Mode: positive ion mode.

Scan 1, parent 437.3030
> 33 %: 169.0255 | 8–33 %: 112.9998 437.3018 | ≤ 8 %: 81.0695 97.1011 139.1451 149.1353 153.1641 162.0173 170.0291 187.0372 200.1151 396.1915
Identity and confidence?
Fragments with one fitting formula: 97.1011 C7H13+, 81.0695 C6H9+. Candidate ion formulas, none certain: C22H46O6P+ (56% of fragment height). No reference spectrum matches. Eluted at 10.4 min.

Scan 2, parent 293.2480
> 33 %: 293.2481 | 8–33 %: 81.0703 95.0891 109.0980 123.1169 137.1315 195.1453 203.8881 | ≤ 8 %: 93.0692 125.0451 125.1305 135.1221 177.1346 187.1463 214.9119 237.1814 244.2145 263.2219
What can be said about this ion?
Ion formula probably C19H33O2+. Eluted at 10.5 min.

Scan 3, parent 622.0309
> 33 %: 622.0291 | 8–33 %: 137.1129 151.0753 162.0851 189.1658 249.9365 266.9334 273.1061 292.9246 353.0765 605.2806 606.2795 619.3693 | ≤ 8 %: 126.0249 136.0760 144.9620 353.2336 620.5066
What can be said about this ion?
Fragments with one fitting formula: 136.0760 C8H10NO+. Commonly read as 136.0760 (tyrosine immonium), though other structures fit. No confident formula. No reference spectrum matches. Eluted at 10.6 min.

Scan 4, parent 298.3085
> 33 %: 256.2627 [C16H34NO+ (C3H6 lost)] | 8–33 %: 257.2639 298.3088 [precursor] | ≤ 8 %: 82.0745 123.1174 [C9H15+ (C10H25NO lost)] 238.2579
Best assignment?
Likely formula C19H39NO ([M+H]+, ion C19H40NO+). A better scan would help confirm this. Estimated probability 0.89. Eluted at 10.6 min.
Ranked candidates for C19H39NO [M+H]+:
- Palmitoylisopropylamide, CCCCCCCCCCCCCCCC(=O)NC(C)C 0.30
- Hexadecanoic acid propylamide, CCCCCCCCCCCCCCCC(=O)NCCC 0.03
- none of these 0.67

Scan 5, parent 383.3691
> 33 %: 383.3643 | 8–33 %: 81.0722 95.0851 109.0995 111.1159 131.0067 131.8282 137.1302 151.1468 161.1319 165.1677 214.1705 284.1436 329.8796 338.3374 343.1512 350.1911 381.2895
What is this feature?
Fragments with one fitting formula: 161.1319 C12H17+, 95.0851 C7H11+. No confident formula. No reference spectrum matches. Eluted at 10.7 min.

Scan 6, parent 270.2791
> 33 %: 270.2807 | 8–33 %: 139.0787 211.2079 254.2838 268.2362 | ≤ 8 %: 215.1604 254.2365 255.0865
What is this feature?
Ion formula probably C17H36NO+. Eluted at 10.7 min.

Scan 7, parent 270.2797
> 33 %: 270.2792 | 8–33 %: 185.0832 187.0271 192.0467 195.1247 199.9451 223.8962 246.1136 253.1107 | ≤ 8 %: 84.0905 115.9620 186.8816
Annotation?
Ion formula probably C17H36NO+. A better scan would help confirm this. Eluted at 10.7 min.

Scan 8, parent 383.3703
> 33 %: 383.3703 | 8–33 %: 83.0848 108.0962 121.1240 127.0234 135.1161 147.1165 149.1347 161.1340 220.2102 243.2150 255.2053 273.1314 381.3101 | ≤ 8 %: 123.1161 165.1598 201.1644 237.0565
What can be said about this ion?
Fragments with one fitting formula: 147.1165 C11H15+, 123.1161 C9H15+, 83.0848 C6H11+. No confident formula. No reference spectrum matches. Eluted at 10.7 min.

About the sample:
Species: Mus musculus
Mass spectrometer: maXis
Study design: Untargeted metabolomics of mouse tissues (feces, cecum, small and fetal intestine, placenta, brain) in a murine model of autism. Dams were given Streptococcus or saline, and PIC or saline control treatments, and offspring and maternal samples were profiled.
Treatment: Streptococcus with saline
Material: cecum
Project: CalTech murine model autism study
Keywords: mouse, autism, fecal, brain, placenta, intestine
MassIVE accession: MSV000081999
